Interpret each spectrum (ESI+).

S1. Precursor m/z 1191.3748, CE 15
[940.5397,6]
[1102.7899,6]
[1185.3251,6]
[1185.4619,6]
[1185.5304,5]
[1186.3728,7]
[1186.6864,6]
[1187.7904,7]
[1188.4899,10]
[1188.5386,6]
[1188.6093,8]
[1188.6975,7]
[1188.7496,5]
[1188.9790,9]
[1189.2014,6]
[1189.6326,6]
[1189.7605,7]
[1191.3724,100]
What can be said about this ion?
Likely multiply charged ion. Another ion of the same compound would help confirm this. The spectrum may be mixed. RT 868 s.

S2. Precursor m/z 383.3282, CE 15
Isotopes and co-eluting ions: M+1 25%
[81.0695,7] C6H9+
[86.8879,2]
[90.0740,2]
[91.0546,7] C7H7+
[93.0685,3] C7H9+
[95.0854,2] C7H11+
[107.0491,5] C7H7O+
[107.0860,6] C8H11+
[115.0976,2]
[119.1530,3]
[132.9648,3]
[137.1330,4] C10H17+
[142.0766,3]
[147.0776,3]
[148.1218,3]
[155.0856,2] C12H11+
[159.1172,4] C12H15+
[161.0969,3] C11H13O+
[163.1483,3] C12H19+
[165.1607,2]
[197.1320,3] C15H17+
[201.1237,3]
[215.1809,3] C16H23+
[273.1368,2]
[311.1610,3]
[360.9257,2]
[365.3181,3] C27H41+
[383.3288,100] precursor
Best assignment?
Composition C27H43O+; not identified further. This scan alone may not settle the call. RT 833 s.
Chance of each structure: alfacalcidol, C=C1C(=CC=C2CCCC3(C)C2CCC3C(C)CCCC(C)C)CC(O)CC1O as [M+H-H2O]+, p=0.25 | 3,5-cholestadien-7-one, CC(C)CCCC(C)C1CCC2C3C(=O)C=C4C=CCCC4(C)C3CCC12C as [M+H]+, p=0.15 | CC(C)CCCC(C)C1CCC2C3=CC=C4CC(=O)CCC4(C)C3CCC21C as [M+H]+, p=0.13 | CC(C)CCCC(C)C1CCC2C3C(C=O)=C4C=CCCC4(C)C3CCC12C as [M+H]+, p=0.05 | C=C1C=CC(O)CC1=CC=C1CCCC2(C)C1CCC2C(C)CCCC(C)C as [M+H]+ (in silico), p=0.03 | not listed, p=0.39

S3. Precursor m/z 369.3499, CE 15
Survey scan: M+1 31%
[67.0544,31] C5H7+
[79.0539,24] C6H7+
[88.0769,19]
[105.0682,49] C8H9+
[107.0847,53] C8H11+
[109.1009,21] C8H13+
[119.0862,35] C9H11+
[121.1004,30] C9H13+
[123.1131,20]
[135.1153,39] C10H15+
[145.1009,32] C11H13+
[147.1164,65] C11H15+
[148.1188,30]
[149.1306,26] C11H17+
[161.1329,22] C12H17+
[162.1357,30]
[163.1498,31]
[189.1611,18] C14H21+
[191.0878,29]
[201.1616,26] C15H21+
[203.1809,39] C15H23+
[217.1945,20] C16H25+
[236.0948,22]
[247.2416,26] C18H31+
[266.9996,26]
[273.2598,30] C20H33+
[274.2649,22]
[369.3506,100] precursor
What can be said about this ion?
Tentative composition C27H45+. RT 831 s.

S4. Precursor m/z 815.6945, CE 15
[86.0973,5] C5H12N+
[124.9997,4] C2H6O4P+
[184.0729,100]
[185.0739,5]
[815.6972,16] precursor
Identity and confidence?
Likely the lipid SM 42:1;O2 (C47H95N2O6P, [M+H]+). The spectrum may be mixed. RT 842 s.

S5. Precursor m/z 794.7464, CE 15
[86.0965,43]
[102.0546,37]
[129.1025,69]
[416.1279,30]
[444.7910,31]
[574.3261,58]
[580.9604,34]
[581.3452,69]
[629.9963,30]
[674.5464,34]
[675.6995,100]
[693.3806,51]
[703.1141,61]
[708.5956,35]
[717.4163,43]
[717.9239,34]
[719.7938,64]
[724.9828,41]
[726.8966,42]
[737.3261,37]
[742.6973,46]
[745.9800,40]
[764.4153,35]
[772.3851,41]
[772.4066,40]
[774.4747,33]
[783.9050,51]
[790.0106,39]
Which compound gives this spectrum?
No annotation. The spectrum may be mixed. RT 886 s.

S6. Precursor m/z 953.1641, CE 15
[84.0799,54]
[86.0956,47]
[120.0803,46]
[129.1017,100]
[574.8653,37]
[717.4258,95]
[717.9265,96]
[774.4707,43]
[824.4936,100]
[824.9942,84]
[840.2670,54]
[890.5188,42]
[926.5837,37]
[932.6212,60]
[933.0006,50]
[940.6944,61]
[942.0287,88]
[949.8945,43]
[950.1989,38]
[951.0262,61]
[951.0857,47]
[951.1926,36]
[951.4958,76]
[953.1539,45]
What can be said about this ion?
Likely multiply charged ion. Another ion of the same compound would help confirm this. The spectrum may be mixed. RT 868 s.

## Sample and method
MS platform: Waters SYNAPT G2-S
